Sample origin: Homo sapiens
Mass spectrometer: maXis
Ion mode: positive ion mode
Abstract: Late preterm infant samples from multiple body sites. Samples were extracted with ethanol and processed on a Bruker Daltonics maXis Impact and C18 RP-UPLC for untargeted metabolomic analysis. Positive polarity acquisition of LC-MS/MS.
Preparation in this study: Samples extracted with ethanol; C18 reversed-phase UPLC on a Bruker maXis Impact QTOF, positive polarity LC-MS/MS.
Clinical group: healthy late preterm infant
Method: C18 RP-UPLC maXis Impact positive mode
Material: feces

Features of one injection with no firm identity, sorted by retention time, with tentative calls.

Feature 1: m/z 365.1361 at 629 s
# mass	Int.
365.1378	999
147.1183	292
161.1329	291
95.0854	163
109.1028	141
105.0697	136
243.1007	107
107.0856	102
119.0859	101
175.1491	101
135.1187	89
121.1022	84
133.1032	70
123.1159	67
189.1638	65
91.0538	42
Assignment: Best ion formula, uncertain: C20H22NaO5+. Confidence 0.71.
Fragment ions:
- 95.0854: C7H11+
- 105.0697: C8H9+
- 107.0856: C8H11+
- 109.1028: C8H13+
- 119.0859: C9H11+
- 121.1022: C9H13+
- 133.1032: C10H13+
- 135.1187: C10H15+
- 147.1183: C11H15+
- 161.1329: C12H17+
- 175.1491: C13H19+ (C7H3NaO5 lost)
- 365.1378: precursor
Chance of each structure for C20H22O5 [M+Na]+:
- Di(propylene glycol) dibenzoate, CC(COCC(C)OC(=O)c1ccccc1)OC(=O)c1ccccc1 0.14
- (5-benzoyloxy-3-hydroxy-3-methylpentyl) benzoate, CC(O)(CCOC(=O)c1ccccc1)CCOC(=O)c1ccccc1 0.04
- not listed 0.82

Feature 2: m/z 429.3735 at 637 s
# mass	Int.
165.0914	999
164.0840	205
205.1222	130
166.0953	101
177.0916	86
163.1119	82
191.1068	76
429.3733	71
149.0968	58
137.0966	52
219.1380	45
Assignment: Likely formula C29H48O2 ([M+H]+, ion C29H49O2+). Confidence 0.74.
Fragment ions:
- 137.0966: C9H13O+
- 149.0968: C10H13O+
- 163.1119: C11H15O+
- 165.0914: C10H13O2+
- 177.0916: C11H13O2+
- 191.1068: C12H15O2+
- 205.1222: C13H17O2+
- 219.1380: C14H19O2+
- 429.3733: precursor
Chance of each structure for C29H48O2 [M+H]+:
- C=C(C)CCCC(C)CCCC(C)CCCC1(C)CCc2c(C)c(O)c(C)c(C)c2O1 0.30
- C=C(C)C(CCC(C)CCCC(C)C)CCC1(C)CCc2c(C)c(O)c(C)c(C)c2O1 0.03
- not listed 0.67

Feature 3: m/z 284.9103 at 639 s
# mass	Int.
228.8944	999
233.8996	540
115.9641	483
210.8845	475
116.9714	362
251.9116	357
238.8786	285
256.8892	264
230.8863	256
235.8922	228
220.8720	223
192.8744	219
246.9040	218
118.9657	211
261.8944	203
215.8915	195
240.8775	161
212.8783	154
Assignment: Likely inorganic or metal-containing ion. Confidence 0.80.

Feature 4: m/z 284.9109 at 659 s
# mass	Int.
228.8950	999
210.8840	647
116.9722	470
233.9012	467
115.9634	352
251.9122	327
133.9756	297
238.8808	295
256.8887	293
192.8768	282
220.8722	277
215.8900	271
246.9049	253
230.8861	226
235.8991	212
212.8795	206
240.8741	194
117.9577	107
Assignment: Likely inorganic or metal-containing ion. Confidence 0.80.

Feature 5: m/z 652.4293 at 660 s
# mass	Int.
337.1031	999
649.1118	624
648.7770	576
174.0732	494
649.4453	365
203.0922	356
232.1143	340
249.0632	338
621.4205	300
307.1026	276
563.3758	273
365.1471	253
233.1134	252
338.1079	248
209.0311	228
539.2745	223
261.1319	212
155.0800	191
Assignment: No formula scored well. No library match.

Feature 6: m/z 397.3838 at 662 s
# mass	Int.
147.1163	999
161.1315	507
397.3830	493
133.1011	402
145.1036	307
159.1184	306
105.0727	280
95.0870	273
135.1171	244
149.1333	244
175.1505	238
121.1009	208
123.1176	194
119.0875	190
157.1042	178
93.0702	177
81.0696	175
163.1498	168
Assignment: Best ion formula, uncertain: C29H49+. Confidence 0.55.
Fragment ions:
- 81.0696: C6H9+
- 93.0702: C7H9+
- 95.0870: C7H11+
- 119.0875: C9H11+
- 121.1009: C9H13+
- 123.1176: C9H15+
- 133.1011: C10H13+
- 135.1171: C10H15+
- 145.1036: C11H13+
- 147.1163: C11H15+
- 149.1333: C11H17+
- 159.1184: C12H15+
- 161.1315: C12H17+
- 163.1498: C12H19+
- 175.1505: C13H19+
- 397.3830: precursor
Chance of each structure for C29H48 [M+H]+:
- CCC(CCC(C)C1CCC2C3C=CC4=CCCCC4(C)C3CCC12C)C(C)C 0.10
- CC1CCC2(C)C(=CCC3C2CCC2(C)C(C(C)C=CC(C)C(C)C)CCC32)C1 0.07
- CCC(CCC(C)C1CCC2C3CC=C4C=CCCC4(C)C3CCC12C)C(C)C 0.06
- CC(C)CCCC(C)C1CCC2C3CC=C4C(C)(C)C=CCC4(C)C3CCC12C 0.06
- not listed 0.71

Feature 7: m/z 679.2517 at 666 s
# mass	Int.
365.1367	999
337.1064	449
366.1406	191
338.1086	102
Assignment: Candidate ion formulas, none certain: C38H40NaO10+, score 0.20. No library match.

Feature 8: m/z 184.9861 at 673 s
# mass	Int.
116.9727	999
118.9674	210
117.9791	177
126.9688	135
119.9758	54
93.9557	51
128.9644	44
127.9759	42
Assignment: Likely inorganic or metal-containing ion. Confidence 0.80.

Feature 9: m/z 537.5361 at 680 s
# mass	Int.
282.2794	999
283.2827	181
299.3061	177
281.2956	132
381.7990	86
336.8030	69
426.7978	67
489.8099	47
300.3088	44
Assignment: Tentatively N-[2-(hexadecanoylamino)ethyl]hexadecanamide, CCCCCCCCCCCCCCCC(=O)NCCNC(=O)CCCCCCCCCCCCCCC or a related isomer (C34H68N2O2, [M+H]+). Class: Fatty Acyls. A better scan would help confirm this. Confidence 0.53.
Fragment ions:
- 281.2956: C18H37N2+
- 282.2794: C18H36NO+
- 299.3061: C18H39N2O+
Chance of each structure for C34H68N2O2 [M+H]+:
- N-[2-(hexadecanoylamino)ethyl]hexadecanamide, CCCCCCCCCCCCCCCC(=O)NCCNC(=O)CCCCCCCCCCCCCCC 0.53
- not listed 0.47

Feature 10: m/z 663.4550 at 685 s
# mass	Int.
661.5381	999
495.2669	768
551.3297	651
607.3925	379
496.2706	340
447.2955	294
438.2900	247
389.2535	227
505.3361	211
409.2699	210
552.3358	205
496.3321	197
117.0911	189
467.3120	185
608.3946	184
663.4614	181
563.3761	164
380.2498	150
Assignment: Best ion formula, uncertain: C42H64O4P+.

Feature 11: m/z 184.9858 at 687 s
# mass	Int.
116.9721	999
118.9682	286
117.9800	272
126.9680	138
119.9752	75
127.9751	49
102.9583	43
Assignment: Likely inorganic or metal-containing ion. Confidence 0.80.

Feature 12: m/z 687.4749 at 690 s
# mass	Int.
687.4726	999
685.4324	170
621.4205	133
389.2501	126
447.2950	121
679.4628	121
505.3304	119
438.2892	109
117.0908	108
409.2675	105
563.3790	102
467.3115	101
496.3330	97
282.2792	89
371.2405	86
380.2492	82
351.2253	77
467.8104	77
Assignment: No formula scored well. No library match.

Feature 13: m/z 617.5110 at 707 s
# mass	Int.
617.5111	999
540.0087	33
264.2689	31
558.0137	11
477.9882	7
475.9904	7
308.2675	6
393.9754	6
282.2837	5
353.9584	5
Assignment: Best ion formula, uncertain: C37H70NaO5+. Another ion of the same compound would help confirm this.

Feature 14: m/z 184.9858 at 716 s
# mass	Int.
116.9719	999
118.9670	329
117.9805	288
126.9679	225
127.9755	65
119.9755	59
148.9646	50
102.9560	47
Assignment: Likely inorganic or metal-containing ion. Confidence 0.80.
